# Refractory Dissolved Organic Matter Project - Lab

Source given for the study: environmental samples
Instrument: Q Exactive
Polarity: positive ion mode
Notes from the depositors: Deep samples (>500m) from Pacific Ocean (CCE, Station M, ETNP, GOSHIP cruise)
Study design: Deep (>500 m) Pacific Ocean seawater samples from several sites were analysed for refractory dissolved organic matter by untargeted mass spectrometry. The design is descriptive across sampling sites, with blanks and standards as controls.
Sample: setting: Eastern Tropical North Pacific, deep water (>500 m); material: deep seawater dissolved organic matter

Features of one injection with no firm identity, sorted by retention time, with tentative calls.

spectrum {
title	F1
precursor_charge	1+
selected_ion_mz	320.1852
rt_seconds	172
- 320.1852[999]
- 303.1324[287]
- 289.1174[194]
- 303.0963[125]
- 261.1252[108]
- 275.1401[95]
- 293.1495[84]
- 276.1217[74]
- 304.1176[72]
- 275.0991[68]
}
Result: Reads as calcium adduct ion (CaC12H30N3O4+).

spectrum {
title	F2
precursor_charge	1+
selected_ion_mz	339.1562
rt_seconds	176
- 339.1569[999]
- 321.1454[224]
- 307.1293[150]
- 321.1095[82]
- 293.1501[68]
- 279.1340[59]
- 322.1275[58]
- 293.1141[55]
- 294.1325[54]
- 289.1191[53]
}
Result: Mass differences fit H2O to 321.1454, CH4O to 307.1293, CH2O2 to 293.1501, C2H4O2 to 279.1340. Formula: undetermined. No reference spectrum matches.

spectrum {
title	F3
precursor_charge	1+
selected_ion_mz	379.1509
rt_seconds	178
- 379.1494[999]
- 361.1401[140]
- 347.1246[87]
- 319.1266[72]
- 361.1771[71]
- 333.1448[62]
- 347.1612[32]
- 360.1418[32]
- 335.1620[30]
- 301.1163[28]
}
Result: Tentative composition C21H24NaO5+. A better scan would help confirm this.

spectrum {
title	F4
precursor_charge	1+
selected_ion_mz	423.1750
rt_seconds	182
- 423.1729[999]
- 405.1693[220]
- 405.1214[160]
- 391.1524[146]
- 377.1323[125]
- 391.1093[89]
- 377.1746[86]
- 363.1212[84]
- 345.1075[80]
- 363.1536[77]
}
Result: Mass differences fit C2H6O to 377.1323, C2H4O2 to 363.1536. Formula: undetermined. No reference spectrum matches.

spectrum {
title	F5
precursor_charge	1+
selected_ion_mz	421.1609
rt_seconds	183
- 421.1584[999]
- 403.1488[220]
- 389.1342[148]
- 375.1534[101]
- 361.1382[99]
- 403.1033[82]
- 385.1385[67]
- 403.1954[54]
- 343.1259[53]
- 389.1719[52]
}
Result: Mass differences fit H2O to 403.1488, CH4O to 389.1342, 2 H2O to 385.1385, C2H4O2 to 361.1382. Formula candidates: C20H25N2O8+, score 0.39; C21H29N2O3S2+, score 0.12. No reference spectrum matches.

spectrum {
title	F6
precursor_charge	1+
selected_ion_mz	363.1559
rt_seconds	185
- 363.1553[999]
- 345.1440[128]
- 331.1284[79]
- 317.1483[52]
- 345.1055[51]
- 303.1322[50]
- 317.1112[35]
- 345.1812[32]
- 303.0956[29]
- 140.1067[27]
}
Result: Tentative composition C21H24NaO4+. Another ion of the same compound would help confirm this.

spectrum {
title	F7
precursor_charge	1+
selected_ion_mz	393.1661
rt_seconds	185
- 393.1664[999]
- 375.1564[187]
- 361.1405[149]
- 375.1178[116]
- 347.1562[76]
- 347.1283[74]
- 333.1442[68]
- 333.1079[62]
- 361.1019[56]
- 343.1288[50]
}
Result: Tentative composition C22H26NaO5+. A better scan would help confirm this.

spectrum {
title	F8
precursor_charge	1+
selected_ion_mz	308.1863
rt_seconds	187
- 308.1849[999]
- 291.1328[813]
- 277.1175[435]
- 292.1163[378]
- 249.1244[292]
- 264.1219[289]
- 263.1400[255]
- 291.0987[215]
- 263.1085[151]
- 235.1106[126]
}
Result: Reads as metal adduct ion.

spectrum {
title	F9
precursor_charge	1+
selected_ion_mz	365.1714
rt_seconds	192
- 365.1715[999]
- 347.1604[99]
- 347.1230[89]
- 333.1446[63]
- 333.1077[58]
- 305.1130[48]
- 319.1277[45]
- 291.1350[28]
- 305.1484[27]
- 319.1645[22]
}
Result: Mass differences fit H2O to 347.1604, CH4O to 333.1446, CH2O2 to 319.1645, C2H6O to 319.1277. Formula: undetermined. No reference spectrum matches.

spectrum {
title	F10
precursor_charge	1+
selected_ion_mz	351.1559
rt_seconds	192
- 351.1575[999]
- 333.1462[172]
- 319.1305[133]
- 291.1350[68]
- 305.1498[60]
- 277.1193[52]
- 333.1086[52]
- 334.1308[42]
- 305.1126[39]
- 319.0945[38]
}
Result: Mass differences fit CH2O2 to 305.1498, C2H6O to 305.1126, C2H4O2 to 291.1350. Formula candidates: C16H28ClO6+, score 0.18. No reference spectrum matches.

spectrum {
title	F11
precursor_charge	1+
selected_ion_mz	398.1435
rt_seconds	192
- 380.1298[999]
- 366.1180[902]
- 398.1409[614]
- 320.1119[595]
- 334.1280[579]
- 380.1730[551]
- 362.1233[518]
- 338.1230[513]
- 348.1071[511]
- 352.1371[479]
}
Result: Mass differences fit CH2O2 to 352.1371, CH2O2 + H2O to 334.1280. Formula: undetermined. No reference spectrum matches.

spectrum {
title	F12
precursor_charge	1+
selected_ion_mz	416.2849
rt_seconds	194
- 133.0853[999] <C6H13O3+>
- 89.0591[598] <C4H9O2+>
- 398.1703[342]
- 399.1560[305]
- 384.1552[293]
- 177.1121[266] <C8H17O4+>
- 398.1307[228]
- 388.1428[220]
}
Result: Tentative composition C18H42NO9+.
Structure candidates for C18H38O9 [M+NH4]+, most likely first: 3,6,9,12,15,18,21,24-octaoxahexacosan-1-ol, CCOCCOCCOCCOCCOCCOCCOCCOCCO (0.30) | none of these (0.70)

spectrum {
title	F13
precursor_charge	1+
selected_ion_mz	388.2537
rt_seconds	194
- 133.0856[999] <C6H13O3+ (piece *CCOCCOCCO)>
- 89.0593[863] <C4H9O2+ (piece *CCOCCO)>
- 177.1117[250] <C8H17O4+ (piece *CCOCCOCCOCCO)>
- 388.2504[123] <precursor>
- 370.1327[122]
- 371.2269[111] <C16H35O9+ (loss of NH3)>
- 356.1239[85]
- 370.1766[78]
- 107.0696[76] <C4H11O3+ (piece *OCCOCCO)>
- 328.1265[74]
}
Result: [M+NH4]+ of C16H34O9, probably Octaethylene glycol, OCCOCCOCCOCCOCCOCCOCCOCCO.
Structure candidates for C16H34O9 [M+NH4]+, most likely first: Octaethylene glycol, OCCOCCOCCOCCOCCOCCOCCOCCO (0.82) | none of these (0.18)

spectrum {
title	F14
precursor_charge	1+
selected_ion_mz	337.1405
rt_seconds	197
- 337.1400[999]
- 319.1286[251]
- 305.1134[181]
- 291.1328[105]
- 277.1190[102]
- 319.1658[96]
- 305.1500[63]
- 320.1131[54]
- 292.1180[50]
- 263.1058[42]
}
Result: Tentative composition C16H21N2O6+. A better scan would help confirm this.

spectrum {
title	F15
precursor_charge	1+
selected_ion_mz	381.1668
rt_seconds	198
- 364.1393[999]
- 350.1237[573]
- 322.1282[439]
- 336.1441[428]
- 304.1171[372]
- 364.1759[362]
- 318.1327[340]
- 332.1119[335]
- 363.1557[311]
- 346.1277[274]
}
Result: Mass differences fit NH3 to 364.1393, H2O to 363.1557, CH5N to 350.1237, CH3NO to 336.1441. Formula: undetermined. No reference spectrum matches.

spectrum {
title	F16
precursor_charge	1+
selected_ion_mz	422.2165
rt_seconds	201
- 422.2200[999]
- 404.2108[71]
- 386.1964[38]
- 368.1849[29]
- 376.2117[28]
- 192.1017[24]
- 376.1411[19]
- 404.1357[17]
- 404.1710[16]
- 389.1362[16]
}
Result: Mass differences fit 3 H2O to 368.1849. Formula: undetermined. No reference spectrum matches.

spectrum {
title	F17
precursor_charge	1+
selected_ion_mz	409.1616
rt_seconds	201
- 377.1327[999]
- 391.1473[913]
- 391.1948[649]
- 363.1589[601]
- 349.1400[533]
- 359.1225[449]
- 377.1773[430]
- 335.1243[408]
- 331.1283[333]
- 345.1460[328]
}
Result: Mass differences fit C2H4O2 to 349.1400, CH2O2 + H2O to 345.1460. Formula: undetermined. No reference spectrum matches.

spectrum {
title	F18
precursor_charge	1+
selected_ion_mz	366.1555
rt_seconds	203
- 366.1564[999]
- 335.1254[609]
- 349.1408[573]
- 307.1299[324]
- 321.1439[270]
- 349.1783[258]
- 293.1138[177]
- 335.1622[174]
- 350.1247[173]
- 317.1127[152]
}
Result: Tentative composition C19H20N5O3+. A better scan would help confirm this.

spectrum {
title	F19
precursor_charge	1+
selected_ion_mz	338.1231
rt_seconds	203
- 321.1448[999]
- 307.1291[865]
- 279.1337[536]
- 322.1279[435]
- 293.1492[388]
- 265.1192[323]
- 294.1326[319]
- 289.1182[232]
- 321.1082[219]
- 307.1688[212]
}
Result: Mass differences fit CO2 to 294.1326. Formula: undetermined. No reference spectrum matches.

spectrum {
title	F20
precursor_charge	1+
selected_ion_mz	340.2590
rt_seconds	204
- 322.2484[999] <C18H32N3O2+ (loss of H2O)>
- 340.2593[898] <precursor>
- 227.1751[144] <C12H23N2O2+>
- 209.1646[122] <C12H21N2O+>
- 322.1293[99]
- 308.1100[59]
- 294.1340[40]
- 280.1171[34]
- 262.1069[32]
- 304.1181[28]
}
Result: Ion C18H34N3O3+, likely [M+H]+ of C18H33N3O3; structure open. A better scan would help confirm this.
Structure candidates for C18H33N3O3 [M+H]+, most likely first: O=C1CCCCCNC(=O)CCCCC(=O)NCCCCCCN1 (in silico) (0.14) | O=C1CCCCCNC(=O)CCCCCNC(=O)CCCCCN1 (0.10) | none of these (0.76)

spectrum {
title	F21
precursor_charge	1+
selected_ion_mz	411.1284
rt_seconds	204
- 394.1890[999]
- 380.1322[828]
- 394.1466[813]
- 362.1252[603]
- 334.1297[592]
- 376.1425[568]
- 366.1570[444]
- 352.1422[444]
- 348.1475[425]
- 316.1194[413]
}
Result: Tentative composition C19H23O10+. A better scan would help confirm this. Much of the strong signal is not assigned to this ion.

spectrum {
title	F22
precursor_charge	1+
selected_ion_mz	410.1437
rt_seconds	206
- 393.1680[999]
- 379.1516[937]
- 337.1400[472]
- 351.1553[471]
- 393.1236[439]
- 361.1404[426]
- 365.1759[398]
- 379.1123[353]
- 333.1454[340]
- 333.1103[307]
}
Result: Tentative composition C19H24NO9+. Another ion of the same compound would help confirm this.

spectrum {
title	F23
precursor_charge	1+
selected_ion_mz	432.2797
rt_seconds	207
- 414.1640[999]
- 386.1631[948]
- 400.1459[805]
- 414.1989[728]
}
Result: Tentative composition C18H42NO10+. Another ion of the same compound would help confirm this.

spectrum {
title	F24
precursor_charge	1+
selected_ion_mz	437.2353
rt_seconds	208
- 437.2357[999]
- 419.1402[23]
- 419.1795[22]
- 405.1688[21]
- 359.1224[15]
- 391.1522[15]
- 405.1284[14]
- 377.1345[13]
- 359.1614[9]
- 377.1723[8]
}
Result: Ion formula C18H38NaO10+; adduct and structure open. Another ion of the same compound would help confirm this.

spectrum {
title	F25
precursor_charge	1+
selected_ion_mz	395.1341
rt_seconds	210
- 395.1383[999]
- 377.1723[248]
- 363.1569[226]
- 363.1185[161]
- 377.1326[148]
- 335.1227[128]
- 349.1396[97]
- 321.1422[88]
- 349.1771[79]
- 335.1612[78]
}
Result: Tentative composition C19H23O9+. A better scan would help confirm this.

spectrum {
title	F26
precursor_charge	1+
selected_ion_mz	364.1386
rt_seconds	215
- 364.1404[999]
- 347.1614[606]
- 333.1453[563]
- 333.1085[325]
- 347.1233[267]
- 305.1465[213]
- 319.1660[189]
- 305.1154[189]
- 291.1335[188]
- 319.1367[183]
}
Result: Ion formula C18H22NO7+; adduct and structure open. A better scan would help confirm this.

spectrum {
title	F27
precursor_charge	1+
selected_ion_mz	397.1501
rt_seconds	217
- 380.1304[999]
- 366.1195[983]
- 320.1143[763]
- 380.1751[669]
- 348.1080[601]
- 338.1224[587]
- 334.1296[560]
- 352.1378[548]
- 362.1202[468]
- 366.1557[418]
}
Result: Reads as metal adduct ion. A better scan would help confirm this.

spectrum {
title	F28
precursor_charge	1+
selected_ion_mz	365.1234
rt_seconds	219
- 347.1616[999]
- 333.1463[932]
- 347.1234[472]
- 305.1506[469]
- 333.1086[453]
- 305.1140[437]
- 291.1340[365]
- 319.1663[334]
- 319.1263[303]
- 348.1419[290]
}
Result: Tentative composition C18H21O8+. A better scan would help confirm this.

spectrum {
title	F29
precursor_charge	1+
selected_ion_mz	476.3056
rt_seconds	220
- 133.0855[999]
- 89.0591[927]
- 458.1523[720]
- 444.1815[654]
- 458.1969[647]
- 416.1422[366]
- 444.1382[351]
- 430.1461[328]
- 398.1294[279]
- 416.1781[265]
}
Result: [M+NH4]+ of C20H42O11, probably decaethylene glycol, OCCOCCOCCOCCOCCOCCOCCOCCOCCOCCO.

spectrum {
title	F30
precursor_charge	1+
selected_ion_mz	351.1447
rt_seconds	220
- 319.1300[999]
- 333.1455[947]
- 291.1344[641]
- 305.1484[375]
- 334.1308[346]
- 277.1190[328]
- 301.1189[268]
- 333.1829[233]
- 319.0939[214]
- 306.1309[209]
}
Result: Tentative composition C18H23O7+. A better scan would help confirm this.
